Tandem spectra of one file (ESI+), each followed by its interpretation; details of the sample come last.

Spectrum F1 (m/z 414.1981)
84.0813 [17] = C5H10N+
110.0713 [8] = C5H8N3+
129.1024 [100]
130.0872 [7]
130.1045 [7]
147.1120 [9] = C6H15N2O2+
156.0762 [12] = C6H10N3O2+
216.1341 [16] = C9H18N3O3+
244.1655 [31] = C11H22N3O3+
315.2029 [11] = C14H27N4O4+ loss of C3HNO3
ID: C17H28N5O7+; most likely C17H27N5O7 as [M+H]+. No structure assigned. The call may need more than this one scan. Retention 2.1 min.

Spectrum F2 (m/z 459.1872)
136.0753 [100] = C8H10NO+
137.0783 [9]
146.0593 [38] = C9H8NO+
188.0709 [15] = C11H10NO2+
191.0824 [15]
205.0977 [10] = C11H13N2O2+
216.0654 [14] = C12H10NO3+
233.0908 [20] = C12H13N2O3+
250.1187 [46] = C12H16N3O3+
251.1241 [11]
ID: Likely Asn-Tyr-Tyr, NC(=O)CC(N)C(=O)NC(Cc1ccc(O)cc1)C(=O)NC(Cc1ccc(O)cc1)C(=O)O or a close isomer (C22H26N4O7, [M+H]+). Likely class: Polypeptides. Retention 2.1 min.
Possible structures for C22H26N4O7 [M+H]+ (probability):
Asn-Tyr-Tyr, NC(=O)CC(N)C(=O)NC(Cc1ccc(O)cc1)C(=O)NC(Cc1ccc(O)cc1)C(=O)O, p=0.70
other, p=0.30

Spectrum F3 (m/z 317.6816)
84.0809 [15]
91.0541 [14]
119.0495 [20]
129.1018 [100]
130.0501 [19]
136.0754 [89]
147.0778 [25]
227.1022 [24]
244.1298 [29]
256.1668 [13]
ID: By mass alone: 91.0541 C7H7+, 84.0809 C5H10N+. No formula scored well. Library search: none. Retention 2.1 min.

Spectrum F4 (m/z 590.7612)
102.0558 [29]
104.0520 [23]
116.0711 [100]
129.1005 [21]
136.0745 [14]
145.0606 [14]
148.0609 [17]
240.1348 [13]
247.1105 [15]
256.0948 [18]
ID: By mass alone: 145.0606 C5H9N2O3+. No formula scored well. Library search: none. Retention 2.1 min.

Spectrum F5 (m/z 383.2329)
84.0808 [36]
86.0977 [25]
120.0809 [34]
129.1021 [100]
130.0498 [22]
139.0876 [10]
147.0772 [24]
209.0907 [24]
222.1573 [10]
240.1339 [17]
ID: By mass alone: 130.0498 C5H8NO3+, 84.0808 C5H10N+. Tentative formulas, best first: C23H31N2O3+ (38% of fragment height). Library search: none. Retention 2.2 min.

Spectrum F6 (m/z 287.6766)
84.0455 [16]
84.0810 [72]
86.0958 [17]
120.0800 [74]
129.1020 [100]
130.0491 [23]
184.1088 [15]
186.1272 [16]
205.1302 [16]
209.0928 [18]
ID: By mass alone: 84.0810 C5H10N+. No formula scored well. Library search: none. Retention 2.2 min.

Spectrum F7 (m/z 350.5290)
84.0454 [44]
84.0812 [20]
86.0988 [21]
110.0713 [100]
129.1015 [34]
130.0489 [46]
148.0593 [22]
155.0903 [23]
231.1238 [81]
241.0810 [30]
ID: By mass alone: 110.0713 C5H8N3+. No formula scored well. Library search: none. Retention 2.2 min.

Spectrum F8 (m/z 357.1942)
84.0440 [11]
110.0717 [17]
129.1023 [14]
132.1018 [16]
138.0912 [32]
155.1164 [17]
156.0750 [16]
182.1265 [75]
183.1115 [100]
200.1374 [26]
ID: By mass alone: 138.0912 C8H12NO+, 132.1018 C6H14NO2+, 84.0440 C4H6NO+. No formula scored well. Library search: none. Retention 2.3 min.

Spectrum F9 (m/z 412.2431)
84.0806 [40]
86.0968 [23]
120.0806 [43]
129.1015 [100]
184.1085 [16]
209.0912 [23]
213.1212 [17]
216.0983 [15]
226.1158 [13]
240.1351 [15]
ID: By mass alone: 86.0968 C5H12N+, 84.0806 C5H10N+. No formula scored well. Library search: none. Retention 2.3 min.

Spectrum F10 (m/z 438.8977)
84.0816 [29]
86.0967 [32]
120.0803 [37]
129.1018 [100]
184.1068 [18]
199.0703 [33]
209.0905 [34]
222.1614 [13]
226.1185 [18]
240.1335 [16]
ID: By mass alone: 86.0967 C5H12N+. No formula scored well. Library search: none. Retention 2.3 min.

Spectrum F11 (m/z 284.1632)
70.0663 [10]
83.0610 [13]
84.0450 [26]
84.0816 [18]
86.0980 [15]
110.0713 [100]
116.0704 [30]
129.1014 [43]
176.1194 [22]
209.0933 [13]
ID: By mass alone: 116.0704 C5H10NO2+, 110.0713 C5H8N3+. No formula scored well. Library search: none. Retention 2.3 min.

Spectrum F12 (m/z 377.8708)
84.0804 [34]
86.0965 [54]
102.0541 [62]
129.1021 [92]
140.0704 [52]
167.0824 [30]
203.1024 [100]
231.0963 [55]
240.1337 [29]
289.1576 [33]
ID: By mass alone: 140.0704 C7H10NO2+, 86.0965 C5H12N+, 84.0804 C5H10N+. No formula scored well. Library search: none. Retention 2.3 min.

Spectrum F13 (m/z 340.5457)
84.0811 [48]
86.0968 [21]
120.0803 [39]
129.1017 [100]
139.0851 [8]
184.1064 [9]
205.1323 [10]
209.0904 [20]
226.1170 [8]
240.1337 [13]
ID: By mass alone: 84.0811 C5H10N+. No formula scored well. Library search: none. Retention 2.3 min.

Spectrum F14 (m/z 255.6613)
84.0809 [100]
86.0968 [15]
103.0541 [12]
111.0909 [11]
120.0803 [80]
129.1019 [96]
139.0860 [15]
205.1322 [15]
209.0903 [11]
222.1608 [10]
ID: No formula scored well. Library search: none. Retention 2.3 min.

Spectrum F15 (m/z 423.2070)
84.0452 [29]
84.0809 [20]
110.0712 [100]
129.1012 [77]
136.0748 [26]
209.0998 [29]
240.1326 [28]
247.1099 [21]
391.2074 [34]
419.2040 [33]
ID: By mass alone: 110.0712 C5H8N3+, 84.0809 C5H10N+. No formula scored well. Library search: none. Retention 2.4 min.

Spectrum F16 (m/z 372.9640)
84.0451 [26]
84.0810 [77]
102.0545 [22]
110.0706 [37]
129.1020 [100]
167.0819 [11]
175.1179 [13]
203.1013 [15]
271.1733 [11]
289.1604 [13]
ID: By mass alone: 102.0545 C4H8NO2+, 84.0810 C5H10N+. No formula scored well. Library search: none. Retention 2.4 min.

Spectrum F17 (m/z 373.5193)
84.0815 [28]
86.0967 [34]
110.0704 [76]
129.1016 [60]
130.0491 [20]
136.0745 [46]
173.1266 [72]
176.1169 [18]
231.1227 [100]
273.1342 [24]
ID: By mass alone: 86.0967 C5H12N+. No formula scored well. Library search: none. Retention 2.4 min.

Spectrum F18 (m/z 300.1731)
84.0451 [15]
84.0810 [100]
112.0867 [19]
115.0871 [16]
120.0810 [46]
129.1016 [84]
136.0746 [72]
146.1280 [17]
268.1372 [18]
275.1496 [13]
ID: By mass alone: 112.0867 C5H10N3+, 84.0810 C5H10N+. No formula scored well. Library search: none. Retention 2.4 min.

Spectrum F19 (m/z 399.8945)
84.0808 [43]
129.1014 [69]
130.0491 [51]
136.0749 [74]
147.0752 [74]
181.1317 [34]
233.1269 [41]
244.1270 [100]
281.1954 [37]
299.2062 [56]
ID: By mass alone: 84.0808 C5H10N+. No formula scored well. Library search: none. Retention 2.5 min.

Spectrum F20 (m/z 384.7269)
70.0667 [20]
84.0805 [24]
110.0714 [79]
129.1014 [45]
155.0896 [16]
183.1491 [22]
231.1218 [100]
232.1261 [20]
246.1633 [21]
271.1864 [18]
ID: By mass alone: 110.0714 C5H8N3+, 84.0805 C5H10N+. No formula scored well. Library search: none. Retention 2.5 min.

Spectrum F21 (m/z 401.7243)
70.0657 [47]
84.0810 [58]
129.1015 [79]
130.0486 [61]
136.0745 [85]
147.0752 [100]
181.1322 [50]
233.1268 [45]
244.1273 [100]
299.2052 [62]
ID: By mass alone: 84.0810 C5H10N+. No formula scored well. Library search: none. Retention 2.5 min.

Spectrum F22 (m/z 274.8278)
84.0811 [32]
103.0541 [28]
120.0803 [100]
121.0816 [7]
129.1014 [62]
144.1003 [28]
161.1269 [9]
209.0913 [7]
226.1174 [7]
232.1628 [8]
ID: No formula scored well. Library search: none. Retention 2.5 min.

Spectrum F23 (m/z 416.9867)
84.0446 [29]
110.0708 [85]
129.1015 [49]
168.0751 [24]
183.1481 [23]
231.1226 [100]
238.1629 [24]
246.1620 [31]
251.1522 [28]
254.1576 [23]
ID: By mass alone: 110.0708 C5H8N3+, 84.0446 C4H6NO+. No formula scored well. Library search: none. Retention 2.5 min.

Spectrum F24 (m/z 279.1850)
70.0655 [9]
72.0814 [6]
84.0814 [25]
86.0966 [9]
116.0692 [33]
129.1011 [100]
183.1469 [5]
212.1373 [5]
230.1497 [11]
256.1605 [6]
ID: By mass alone: 86.0966 C5H12N+, 70.0655 C4H8N+. No formula scored well. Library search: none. Retention 2.6 min.

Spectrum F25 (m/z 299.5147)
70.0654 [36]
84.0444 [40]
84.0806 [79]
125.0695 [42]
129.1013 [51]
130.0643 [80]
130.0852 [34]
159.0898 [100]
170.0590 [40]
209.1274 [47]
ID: By mass alone: 84.0806 C5H10N+, 84.0444 C4H6NO+, 70.0654 C4H8N+. No formula scored well. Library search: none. Retention 2.6 min.

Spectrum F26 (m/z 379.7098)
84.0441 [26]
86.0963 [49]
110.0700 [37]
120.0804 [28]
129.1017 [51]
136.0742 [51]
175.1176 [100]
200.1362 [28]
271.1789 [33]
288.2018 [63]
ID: By mass alone: 86.0963 C5H12N+, 84.0441 C4H6NO+. No formula scored well. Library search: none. Retention 2.6 min.

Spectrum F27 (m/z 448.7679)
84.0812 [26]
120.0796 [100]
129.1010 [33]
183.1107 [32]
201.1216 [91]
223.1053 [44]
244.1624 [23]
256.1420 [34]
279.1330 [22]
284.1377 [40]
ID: No formula scored well. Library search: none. Retention 2.6 min.

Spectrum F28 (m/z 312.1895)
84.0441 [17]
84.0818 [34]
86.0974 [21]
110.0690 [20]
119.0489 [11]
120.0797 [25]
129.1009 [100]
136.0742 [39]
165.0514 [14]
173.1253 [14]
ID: By mass alone: 84.0441 C4H6NO+. No formula scored well. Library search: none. Retention 2.6 min.

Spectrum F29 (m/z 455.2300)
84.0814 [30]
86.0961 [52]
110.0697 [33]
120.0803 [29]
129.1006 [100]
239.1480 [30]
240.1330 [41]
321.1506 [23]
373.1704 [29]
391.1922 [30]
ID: By mass alone: 86.0961 C5H12N+. No formula scored well. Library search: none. Retention 2.6 min.

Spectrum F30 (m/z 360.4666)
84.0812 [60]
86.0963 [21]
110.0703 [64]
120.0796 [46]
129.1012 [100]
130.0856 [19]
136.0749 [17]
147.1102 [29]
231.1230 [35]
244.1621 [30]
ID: By mass alone: 130.0856 C6H12NO2+, 86.0963 C5H12N+. No formula scored well. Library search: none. Retention 2.6 min.

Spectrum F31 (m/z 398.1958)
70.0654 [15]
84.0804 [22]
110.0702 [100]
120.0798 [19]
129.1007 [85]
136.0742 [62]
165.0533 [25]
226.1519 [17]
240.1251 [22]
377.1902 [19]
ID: By mass alone: 84.0804 C5H10N+, 70.0654 C4H8N+. No formula scored well. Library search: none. Retention 2.6 min.

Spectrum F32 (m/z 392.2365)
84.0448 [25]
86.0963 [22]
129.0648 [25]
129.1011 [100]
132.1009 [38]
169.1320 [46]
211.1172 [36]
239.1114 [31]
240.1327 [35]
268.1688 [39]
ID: By mass alone: 86.0963 C5H12N+. No formula scored well. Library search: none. Retention 2.6 min.

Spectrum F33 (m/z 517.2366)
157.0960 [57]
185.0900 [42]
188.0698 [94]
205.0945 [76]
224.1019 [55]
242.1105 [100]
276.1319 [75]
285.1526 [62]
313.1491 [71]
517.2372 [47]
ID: No formula scored well. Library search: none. Retention 2.7 min.

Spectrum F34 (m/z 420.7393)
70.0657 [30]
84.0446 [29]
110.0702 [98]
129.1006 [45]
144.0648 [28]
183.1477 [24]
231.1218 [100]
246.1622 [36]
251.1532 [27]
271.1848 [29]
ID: By mass alone: 144.0648 C6H10NO3+, 84.0446 C4H6NO+. No formula scored well. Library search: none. Retention 2.7 min.

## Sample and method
Organism or sample type: Mus musculus
Instrument: impact
Sample: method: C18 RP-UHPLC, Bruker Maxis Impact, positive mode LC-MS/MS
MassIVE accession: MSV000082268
